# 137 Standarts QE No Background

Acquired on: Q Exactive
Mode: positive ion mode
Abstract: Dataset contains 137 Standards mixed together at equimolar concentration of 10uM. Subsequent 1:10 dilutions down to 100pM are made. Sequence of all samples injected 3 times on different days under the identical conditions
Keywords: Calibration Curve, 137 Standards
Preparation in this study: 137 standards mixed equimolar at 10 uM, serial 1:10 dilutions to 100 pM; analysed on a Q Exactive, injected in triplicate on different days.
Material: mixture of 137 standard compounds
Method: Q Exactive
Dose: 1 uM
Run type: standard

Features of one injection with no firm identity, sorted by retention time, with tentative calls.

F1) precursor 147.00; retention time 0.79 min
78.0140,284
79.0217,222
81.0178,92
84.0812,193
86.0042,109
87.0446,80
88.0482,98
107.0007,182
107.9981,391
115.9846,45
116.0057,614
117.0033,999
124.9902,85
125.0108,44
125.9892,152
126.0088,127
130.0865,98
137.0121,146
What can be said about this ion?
No annotation.

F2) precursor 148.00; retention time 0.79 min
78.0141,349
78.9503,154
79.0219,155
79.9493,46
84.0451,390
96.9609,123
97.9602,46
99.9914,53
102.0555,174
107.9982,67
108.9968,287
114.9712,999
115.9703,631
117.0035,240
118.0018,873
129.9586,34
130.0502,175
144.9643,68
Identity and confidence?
Not annotated.

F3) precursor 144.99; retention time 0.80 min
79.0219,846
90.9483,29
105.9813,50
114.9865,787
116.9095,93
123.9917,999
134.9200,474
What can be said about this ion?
Reads as inorganic or metal-containing ion. This scan alone may not settle the call. (p = 0.78)

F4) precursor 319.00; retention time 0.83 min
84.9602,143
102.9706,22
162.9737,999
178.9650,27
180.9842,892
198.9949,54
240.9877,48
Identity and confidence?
Reads as inorganic or metal-containing ion. (p = 0.80)

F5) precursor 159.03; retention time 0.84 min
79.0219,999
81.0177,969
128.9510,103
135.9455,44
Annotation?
Reads as inorganic or metal-containing ion. This scan alone may not settle the call. (p = 0.78)

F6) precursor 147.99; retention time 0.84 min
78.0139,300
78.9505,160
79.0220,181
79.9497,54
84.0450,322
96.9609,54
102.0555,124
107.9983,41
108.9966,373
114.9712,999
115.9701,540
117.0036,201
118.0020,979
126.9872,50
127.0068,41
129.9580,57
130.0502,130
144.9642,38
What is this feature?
No confident match or formula.

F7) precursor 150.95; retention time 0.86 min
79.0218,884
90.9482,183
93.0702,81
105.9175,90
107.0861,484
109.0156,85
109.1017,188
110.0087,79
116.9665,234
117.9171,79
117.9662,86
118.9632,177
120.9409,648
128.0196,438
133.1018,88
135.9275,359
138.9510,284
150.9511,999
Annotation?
Unassigned.

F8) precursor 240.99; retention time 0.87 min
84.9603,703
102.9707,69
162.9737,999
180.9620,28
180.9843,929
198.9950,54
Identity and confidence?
Reads as inorganic or metal-containing ion. (p = 0.80)

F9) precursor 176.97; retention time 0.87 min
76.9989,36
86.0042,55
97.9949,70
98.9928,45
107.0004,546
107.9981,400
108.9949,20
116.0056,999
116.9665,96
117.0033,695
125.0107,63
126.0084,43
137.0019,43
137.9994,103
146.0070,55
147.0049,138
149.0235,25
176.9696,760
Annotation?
Reads as inorganic or metal-containing ion. This scan alone may not settle the call. (p = 0.78)

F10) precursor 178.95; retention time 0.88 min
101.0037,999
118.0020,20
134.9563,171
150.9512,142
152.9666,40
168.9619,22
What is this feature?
Reads as inorganic or metal-containing ion. (p = 0.80)

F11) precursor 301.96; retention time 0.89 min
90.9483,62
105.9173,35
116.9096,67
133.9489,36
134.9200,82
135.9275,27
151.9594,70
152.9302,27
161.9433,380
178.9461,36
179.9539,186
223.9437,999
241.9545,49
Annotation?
Reads as inorganic or metal-containing ion. (p = 0.80)

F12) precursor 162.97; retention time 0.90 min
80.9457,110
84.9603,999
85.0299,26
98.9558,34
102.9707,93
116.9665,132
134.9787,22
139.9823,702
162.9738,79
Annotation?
Reads as inorganic or metal-containing ion. (p = 0.80)

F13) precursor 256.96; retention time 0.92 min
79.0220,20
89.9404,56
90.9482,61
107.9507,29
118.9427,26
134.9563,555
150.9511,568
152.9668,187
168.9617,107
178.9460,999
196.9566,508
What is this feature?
Reads as inorganic or metal-containing ion. (p = 0.80)

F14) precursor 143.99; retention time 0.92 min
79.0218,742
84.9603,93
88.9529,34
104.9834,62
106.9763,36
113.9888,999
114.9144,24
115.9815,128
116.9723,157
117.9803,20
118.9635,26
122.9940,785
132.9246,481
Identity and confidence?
Reads as inorganic or metal-containing ion. This scan alone may not settle the call. (p = 0.78)

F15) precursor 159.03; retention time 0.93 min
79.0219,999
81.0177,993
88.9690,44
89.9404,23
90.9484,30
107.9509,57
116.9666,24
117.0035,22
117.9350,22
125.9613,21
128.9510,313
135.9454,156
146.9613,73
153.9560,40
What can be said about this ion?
Reads as inorganic or metal-containing ion. This scan alone may not settle the call. (p = 0.78)
